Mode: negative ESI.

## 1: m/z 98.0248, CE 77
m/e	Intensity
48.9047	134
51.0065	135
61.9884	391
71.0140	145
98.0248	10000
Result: Neutral losses: HCN to 71.0140. Ion formula C4H4NO2-; adduct and structure open. Retention time: 264 s.

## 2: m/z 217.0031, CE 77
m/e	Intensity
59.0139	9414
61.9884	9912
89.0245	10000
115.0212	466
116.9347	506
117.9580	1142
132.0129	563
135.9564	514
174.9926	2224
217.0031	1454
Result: Neutral losses: C2H2O to 174.9926. By mass alone: 89.0245 C3H5O3-, 59.0139 C2H3O2-. Commonly read as 89.0245 (lactate), though other structures fit. No confident formula. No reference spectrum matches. Retention time: 264 s.

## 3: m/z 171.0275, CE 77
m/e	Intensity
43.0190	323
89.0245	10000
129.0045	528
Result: Ion C5H8NaO5-, likely [M-H+HCOONa]- of C4H8O3; structure open. Another ion of the same compound would help confirm this. Confidence 0.78. Retention time: 265 s.

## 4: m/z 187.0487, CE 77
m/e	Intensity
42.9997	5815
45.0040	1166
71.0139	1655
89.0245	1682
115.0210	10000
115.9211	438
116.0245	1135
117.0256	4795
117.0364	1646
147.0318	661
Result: By mass alone: 71.0139 C3H3O2-. No confident formula. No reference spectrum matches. The spectrum may be mixed. Retention time: 265 s.

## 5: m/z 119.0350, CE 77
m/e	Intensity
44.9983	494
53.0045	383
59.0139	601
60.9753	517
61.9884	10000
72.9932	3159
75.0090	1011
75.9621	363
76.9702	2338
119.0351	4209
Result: Neutral losses: C2H6O to 72.9932. Ion formula C4H7O4-; adduct and structure open. Retention time: 265 s.

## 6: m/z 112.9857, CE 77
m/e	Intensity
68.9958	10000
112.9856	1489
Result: Neutral losses: CO2 to 68.9958. [M-H]- of C2HF3O2, probably Trifluoroacetic acid, O=C(O)C(F)(F)F. Confidence 0.82. Retention time: 266 s.
Chance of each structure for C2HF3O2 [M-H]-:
Trifluoroacetic acid, O=C(O)C(F)(F)F: 0.82
other: 0.18

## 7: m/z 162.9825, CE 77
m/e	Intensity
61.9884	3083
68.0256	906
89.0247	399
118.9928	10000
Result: Neutral losses: CO2 to 118.9928. Ion formula probably C3F5O2-. Confidence 0.87. Retention time: 267 s.

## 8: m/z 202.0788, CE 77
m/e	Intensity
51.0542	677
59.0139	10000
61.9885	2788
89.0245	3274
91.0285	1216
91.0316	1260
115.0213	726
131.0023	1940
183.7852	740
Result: No confident formula. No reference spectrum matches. Retention time: 268 s.

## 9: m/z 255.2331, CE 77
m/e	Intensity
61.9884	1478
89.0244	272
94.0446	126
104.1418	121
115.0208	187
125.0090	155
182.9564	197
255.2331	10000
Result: Ion formula probably C16H31O2-. Retention time: 268 s.

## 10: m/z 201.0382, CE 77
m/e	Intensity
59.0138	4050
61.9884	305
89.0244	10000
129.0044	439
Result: Ion C6H10NaO6-, likely [M+Na-2H]- of C6H12O6; structure open. Another ion of the same compound would help confirm this. Confidence 0.88. Retention time: 269 s.

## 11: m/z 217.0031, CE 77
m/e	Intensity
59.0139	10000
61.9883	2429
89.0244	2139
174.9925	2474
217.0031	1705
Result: Neutral losses: C2H2O to 174.9925. By mass alone: 89.0244 C3H5O3-, 59.0139 C2H3O2-. Commonly read as 89.0244 (lactate), though other structures fit. Candidate ion formulas, none certain: C4H11O6P2- (score 0.13, explains 47%). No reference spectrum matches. Retention time: 270 s.

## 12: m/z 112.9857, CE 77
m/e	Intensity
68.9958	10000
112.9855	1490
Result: Neutral losses: CO2 to 68.9958. [M-H]- of C2HF3O2, probably Trifluoroacetic acid, O=C(O)C(F)(F)F. Confidence 0.82. Retention time: 270 s.
Chance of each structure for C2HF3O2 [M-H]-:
Trifluoroacetic acid, O=C(O)C(F)(F)F: 0.82
other: 0.18

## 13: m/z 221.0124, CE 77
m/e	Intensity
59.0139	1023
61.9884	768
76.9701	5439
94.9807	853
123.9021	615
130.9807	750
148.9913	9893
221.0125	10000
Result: By mass alone: 59.0139 C2H3O2-. Candidate ion formulas, none certain: C7H9O6S- (score 0.90, explains 74%). If right, neutral C7H10O6S, [M-H]-. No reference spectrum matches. Retention time: 270 s.

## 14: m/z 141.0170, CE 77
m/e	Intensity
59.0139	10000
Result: Ion C4H6NaO4-, likely [M+Na-2H]- of C4H8O4; structure open. Another ion of the same compound would help confirm this. Confidence 0.90. Retention time: 271 s.

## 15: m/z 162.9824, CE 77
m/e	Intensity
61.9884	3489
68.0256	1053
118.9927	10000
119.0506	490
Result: Neutral losses: CO2 to 118.9927. Ion formula probably C3F5O2-. Confidence 0.87. Retention time: 271 s.

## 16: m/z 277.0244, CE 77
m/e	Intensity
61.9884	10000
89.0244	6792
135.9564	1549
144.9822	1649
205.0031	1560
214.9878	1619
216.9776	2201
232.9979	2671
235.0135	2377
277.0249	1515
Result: Neutral losses: C2H2O to 235.0135, C5H8O4 to 144.9822. By mass alone: 89.0244 C3H5O3-. Commonly read as 89.0244 (lactate), though other structures fit. No confident formula. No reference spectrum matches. Retention time: 271 s.

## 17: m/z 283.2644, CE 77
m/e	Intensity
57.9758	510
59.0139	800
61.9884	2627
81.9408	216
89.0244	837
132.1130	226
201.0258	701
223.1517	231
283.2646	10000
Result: Ion formula C18H35O2-; adduct and structure open. Retention time: 271 s.

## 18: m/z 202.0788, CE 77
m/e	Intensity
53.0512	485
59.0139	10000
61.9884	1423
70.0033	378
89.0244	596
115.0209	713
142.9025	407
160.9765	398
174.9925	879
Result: No confident formula. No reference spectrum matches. Retention time: 272 s.

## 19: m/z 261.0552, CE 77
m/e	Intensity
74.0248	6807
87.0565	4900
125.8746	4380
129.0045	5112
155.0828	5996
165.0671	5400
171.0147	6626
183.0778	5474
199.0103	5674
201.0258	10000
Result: Ion formula C9H13N2O5S-; adduct and structure open. Confidence 0.93. Retention time: 272 s.

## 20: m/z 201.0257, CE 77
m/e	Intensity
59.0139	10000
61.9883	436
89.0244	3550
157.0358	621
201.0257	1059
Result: Candidate ion formulas, none certain: C5H13O4S2- (score 0.33, explains 68%). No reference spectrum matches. Retention time: 273 s.

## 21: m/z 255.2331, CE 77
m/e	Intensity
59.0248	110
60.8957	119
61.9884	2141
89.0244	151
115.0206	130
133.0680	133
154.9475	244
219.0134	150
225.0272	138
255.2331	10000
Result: Ion formula probably C16H31O2-. Retention time: 273 s.

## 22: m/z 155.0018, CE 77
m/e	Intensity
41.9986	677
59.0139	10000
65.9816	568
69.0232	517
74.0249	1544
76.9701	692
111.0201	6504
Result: Ion formula probably C3H7O5S-. A better scan would help confirm this. Confidence 0.82. Retention time: 274 s.

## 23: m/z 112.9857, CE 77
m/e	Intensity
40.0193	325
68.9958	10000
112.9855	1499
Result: Neutral losses: CO2 to 68.9958. [M-H]- of C2HF3O2, probably Trifluoroacetic acid, O=C(O)C(F)(F)F. Confidence 0.82. Retention time: 274 s.
Chance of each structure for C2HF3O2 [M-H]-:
Trifluoroacetic acid, O=C(O)C(F)(F)F: 0.82
other: 0.18

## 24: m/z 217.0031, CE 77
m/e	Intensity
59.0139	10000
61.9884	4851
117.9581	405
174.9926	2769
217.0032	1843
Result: Neutral losses: C2H2O to 174.9926. By mass alone: 59.0139 C2H3O2-. No confident formula. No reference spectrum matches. Retention time: 274 s.

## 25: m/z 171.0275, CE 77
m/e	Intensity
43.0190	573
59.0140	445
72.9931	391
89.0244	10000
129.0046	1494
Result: Ion C5H8NaO5-, likely [M-H+HCOONa]- of C4H8O3; structure open. Another ion of the same compound would help confirm this. Confidence 0.88. Retention time: 275 s.

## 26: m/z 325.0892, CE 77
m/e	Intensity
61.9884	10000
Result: Candidate ion formulas, none certain: C10H17N2O10- (score 0.66, explains 62%). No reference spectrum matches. Retention time: 275 s.

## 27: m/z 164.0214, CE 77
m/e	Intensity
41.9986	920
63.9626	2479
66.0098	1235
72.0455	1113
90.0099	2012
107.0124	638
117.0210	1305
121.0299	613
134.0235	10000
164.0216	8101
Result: Ion formula C5H2N5O2-; adduct and structure open. Retention time: 275 s.

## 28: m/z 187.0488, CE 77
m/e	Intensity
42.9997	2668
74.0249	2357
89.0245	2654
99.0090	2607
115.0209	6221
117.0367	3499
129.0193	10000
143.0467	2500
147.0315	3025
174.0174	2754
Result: By mass alone: 143.0467 C5H7N2O3-, 129.0193 C5H5O4-, 74.0249 C2H4NO2-. Commonly read as 74.0249 (glycinate), though other structures fit. No confident formula. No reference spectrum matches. The spectrum may be mixed. Retention time: 275 s.

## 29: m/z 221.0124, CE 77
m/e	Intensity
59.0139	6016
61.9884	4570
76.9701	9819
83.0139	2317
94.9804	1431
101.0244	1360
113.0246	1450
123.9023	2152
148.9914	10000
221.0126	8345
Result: By mass alone: 113.0246 C5H5O3-, 101.0244 C4H5O3-, 83.0139 C4H3O2-, 59.0139 C2H3O2-. Candidate ion formulas, none certain: C7H9O6S- (score 0.80, explains 61%). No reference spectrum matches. The spectrum may be mixed. Retention time: 276 s.

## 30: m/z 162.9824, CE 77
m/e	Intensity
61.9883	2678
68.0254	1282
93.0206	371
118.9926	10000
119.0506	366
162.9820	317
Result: Neutral losses: CO2 to 118.9926. Ion formula probably C3F5O2-. Confidence 0.87. Retention time: 276 s.

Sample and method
Source: Mus musculus
Mass spectrometer: Thermo orbitrap exploris 240
Study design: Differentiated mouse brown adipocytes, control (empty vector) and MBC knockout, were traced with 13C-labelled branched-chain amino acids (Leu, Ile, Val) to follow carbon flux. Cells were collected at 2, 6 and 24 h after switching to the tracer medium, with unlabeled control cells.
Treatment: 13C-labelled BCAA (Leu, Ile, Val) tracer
Material: differentiated brown adipocytes
Time: 2 h
Genotype: control (empty vector)
Run details: Cell
Title: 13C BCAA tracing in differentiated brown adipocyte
